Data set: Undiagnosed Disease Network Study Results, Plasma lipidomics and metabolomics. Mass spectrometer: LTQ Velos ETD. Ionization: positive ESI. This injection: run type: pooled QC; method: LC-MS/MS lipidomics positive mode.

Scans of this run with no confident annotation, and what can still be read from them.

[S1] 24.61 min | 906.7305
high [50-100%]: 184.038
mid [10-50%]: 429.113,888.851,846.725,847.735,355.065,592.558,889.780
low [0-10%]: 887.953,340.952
Probably PC O-46:5, C54H100NO7P, as [M+H]+. A better scan would help confirm this.
Peak assignments: 846.725 = C53H99O5P+•; 184.038 = C4H11NO5P+

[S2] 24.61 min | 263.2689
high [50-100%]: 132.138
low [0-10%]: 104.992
Best ion formula, uncertain: C14H35N2O2+.
Peak assignments: 132.138 = C7H18NO+

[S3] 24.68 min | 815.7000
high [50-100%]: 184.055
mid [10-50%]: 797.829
Best ion formula, uncertain: C47H96N2O6P+. Some main peaks are unassigned, so the spectrum may be mixed.

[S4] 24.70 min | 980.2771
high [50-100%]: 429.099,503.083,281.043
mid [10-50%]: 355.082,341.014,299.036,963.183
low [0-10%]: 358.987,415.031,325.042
Ion C45H51NNaO22+, likely [M+Na]+ of C45H51NO22; structure open. A better scan would help confirm this.
Peak assignments: 429.099 = C16H22NaO12+; 415.031 = C19H11O11+; 355.082 = C19H15O7+; 341.014 = C13H9O11+; 281.043 = C14H10NaO5+

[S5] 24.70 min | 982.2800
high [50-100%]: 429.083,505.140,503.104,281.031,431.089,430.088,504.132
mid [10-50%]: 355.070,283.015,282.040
Best ion formula, uncertain: C43H52NO25+.
Peak assignments: 505.140 = C17H29O17+; 504.132 = C17H28O17+•; 503.104 = C20H23O15+; 431.089 = C10H23O18+; 430.088 = C21H18O10+•; 429.083 = C24H15NO7+•; 355.070 = C8H19O15+; 282.040 = C15H8NO5+

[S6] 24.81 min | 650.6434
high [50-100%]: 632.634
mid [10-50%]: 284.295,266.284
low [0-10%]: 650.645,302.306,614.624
Tentatively the lipid Cer 42:1;O2 (C42H83NO3, [M+H]+).
Peak assignments: 650.645 = C42H84NO3+ (precursor); 632.634 = C42H82NO2+ (H2O lost); 614.624 = C42H80NO+ (2 H2O lost); 302.306 = C18H40NO2+; 284.295 = C18H38NO+; 266.284 = C18H36N+

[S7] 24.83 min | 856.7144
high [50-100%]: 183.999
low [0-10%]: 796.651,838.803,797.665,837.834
Best ion formula, uncertain: C50H99NO7P+. A better scan would help confirm this.
Peak assignments: 183.999 = C3H7NO6P+

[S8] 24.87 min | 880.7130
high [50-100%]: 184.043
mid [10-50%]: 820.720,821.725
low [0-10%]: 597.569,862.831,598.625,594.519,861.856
Best ion formula, uncertain: C52H99NO7P+. A better scan would help confirm this.

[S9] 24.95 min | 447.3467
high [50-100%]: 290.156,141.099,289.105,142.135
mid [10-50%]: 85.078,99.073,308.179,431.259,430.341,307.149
Best ion formula, uncertain: C28H47O4+. A better scan would help confirm this. Some main peaks are unassigned, so the spectrum may be mixed.

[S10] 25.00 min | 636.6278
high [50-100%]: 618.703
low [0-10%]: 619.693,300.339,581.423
Best ion formula, uncertain: C41H82NO3+. A better scan would help confirm this. Some main peaks are unassigned, so the spectrum may be mixed.

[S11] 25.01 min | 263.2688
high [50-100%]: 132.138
Best ion formula, uncertain: C14H35N2O2+.
Peak assignments: 132.138 = C7H18NO+

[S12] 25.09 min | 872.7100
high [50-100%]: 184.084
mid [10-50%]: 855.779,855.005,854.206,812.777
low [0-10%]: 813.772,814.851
The ion is C50H99NO8P+. A better scan would help confirm this.

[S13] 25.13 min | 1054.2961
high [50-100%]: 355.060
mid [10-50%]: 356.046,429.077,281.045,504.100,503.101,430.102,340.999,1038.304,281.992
Reads as siloxane background ion. A better scan would help confirm this.

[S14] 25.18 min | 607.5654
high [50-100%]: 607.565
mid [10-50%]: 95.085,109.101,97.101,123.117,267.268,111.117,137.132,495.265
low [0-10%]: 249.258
The ion is C39H75O4+. Likely class: Glycerolipids.
Peak assignments: 607.565 = C39H75O4+ (precursor); 267.268 = C18H35O+; 249.258 = C18H33+; 137.132 = C10H17+; 123.117 = C9H15+; 111.117 = C8H15+; 109.101 = C8H13+; 97.101 = C7H13+; 95.085 = C7H11+

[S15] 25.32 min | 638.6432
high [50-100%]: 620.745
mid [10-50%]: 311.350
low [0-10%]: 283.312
The ion is C41H84NO3+. A better scan would help confirm this. Some main peaks are unassigned, so the spectrum may be mixed.

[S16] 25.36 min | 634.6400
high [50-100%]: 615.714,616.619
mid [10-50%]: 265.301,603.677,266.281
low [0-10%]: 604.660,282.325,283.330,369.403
Best ion formula, uncertain: C42H82NO2+. The selected precursor is its M+2 isotope peak.

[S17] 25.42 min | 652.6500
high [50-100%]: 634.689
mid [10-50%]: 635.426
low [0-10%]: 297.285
Best ion formula, uncertain: C42H84NO3+. The selected precursor is its M+2 isotope peak.

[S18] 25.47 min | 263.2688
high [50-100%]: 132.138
Best ion formula, uncertain: C14H35N2O2+.
Peak assignments: 132.138 = C7H18NO+

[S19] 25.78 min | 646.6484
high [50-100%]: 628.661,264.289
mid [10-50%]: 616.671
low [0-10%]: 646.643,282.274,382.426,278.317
Best ion formula, uncertain: C43H84NO2+. A better scan would help confirm this. Some main peaks are unassigned, so the spectrum may be mixed.

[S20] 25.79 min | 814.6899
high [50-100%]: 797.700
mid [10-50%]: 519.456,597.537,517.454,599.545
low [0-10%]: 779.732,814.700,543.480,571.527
Best ion formula, uncertain: C51H92NO6+. Some main peaks are unassigned, so the spectrum may be mixed.

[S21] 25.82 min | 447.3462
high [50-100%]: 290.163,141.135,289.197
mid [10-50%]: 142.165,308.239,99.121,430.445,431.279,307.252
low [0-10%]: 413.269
Best ion formula, uncertain: C28H47O4+. A better scan would help confirm this. Some main peaks are unassigned, so the spectrum may be mixed.

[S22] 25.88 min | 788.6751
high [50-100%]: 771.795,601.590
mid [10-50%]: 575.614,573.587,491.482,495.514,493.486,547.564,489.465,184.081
Best ion formula, uncertain: C49H90NO6+.
Peak assignments: 601.590 = C41H77O2+; 575.614 = C40H79O+; 495.514 = C33H67O2+; 491.482 = C33H63O2+; 489.465 = C33H61O2+; 184.081 = C5H14NO6+

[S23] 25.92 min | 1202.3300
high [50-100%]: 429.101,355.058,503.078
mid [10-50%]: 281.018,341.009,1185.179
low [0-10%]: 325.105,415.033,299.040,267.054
Reads as siloxane background ion. A better scan would help confirm this.

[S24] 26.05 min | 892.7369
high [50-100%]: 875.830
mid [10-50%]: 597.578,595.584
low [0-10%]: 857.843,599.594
Best ion formula, uncertain: C57H98NO6+. Some main peaks are unassigned, so the spectrum may be mixed.

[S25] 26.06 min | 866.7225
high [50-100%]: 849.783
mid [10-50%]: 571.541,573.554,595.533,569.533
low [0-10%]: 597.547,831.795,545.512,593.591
Best ion formula, uncertain: C55H96NO6+. Some main peaks are unassigned, so the spectrum may be mixed.

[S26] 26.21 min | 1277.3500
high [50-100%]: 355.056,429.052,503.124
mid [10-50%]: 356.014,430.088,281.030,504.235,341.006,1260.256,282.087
Reads as siloxane background ion. A better scan would help confirm this.

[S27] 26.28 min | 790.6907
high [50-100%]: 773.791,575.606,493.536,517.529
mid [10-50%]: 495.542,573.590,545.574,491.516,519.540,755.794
Best ion formula, uncertain: C49H92NO6+.

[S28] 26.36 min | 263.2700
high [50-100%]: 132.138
Best ion formula, uncertain: C14H35N2O2+.
Peak assignments: 132.138 = C7H18NO+

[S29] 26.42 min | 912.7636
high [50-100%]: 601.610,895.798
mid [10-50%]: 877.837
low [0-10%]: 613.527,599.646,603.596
Best ion formula, uncertain: C57H102NO7+. A better scan would help confirm this.

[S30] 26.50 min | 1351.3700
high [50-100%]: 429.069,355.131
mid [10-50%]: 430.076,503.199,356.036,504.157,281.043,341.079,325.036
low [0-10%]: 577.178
Reads as siloxane background ion. A better scan would help confirm this.

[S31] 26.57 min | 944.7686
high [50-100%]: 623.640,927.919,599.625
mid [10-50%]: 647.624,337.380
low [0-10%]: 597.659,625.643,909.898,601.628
Best ion formula, uncertain: C61H102NO6+. A better scan would help confirm this.

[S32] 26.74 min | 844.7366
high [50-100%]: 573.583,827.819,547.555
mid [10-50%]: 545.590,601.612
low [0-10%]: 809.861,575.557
Best ion formula, uncertain: C53H98NO6+. A better scan would help confirm this.

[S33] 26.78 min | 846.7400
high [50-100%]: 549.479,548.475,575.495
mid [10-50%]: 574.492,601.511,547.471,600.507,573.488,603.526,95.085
Low-mass fragments fit 95.085 C7H11+.

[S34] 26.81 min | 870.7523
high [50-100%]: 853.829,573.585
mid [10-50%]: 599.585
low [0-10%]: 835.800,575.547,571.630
The ion is C55H100NO6+. A better scan would help confirm this. Some main peaks are unassigned, so the spectrum may be mixed.
